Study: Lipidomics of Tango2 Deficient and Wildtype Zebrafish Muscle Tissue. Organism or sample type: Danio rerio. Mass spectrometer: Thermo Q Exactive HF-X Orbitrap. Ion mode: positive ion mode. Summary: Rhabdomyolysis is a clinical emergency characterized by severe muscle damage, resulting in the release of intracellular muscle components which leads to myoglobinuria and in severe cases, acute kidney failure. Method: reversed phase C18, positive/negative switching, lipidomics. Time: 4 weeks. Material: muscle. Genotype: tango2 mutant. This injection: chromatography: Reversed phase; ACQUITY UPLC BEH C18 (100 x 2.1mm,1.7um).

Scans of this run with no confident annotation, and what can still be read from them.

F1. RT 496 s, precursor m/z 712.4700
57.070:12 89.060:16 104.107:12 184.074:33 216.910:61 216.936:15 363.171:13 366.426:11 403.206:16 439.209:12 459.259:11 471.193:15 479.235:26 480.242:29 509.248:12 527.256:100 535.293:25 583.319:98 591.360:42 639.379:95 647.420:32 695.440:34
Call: Fragments with one fitting formula: 104.107 C5H14NO+, 89.060 C4H9O2+, 57.070 C4H9+.

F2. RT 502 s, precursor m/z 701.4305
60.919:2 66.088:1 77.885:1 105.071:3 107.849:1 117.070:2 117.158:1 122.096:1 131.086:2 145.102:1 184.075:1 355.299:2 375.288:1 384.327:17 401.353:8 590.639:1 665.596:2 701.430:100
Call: Fragments with one fitting formula: 145.102 C11H13+, 131.086 C10H11+, 122.096 C8H12N+, 117.070 C9H9+, 105.071 C8H9+.

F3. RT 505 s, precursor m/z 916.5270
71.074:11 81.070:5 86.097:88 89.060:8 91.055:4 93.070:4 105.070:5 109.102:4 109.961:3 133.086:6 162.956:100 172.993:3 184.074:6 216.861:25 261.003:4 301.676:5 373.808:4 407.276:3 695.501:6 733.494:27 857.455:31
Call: Probably PC 44:12, C52H80NO8P, as [M+K]+. Another ion of the same compound would help confirm this.
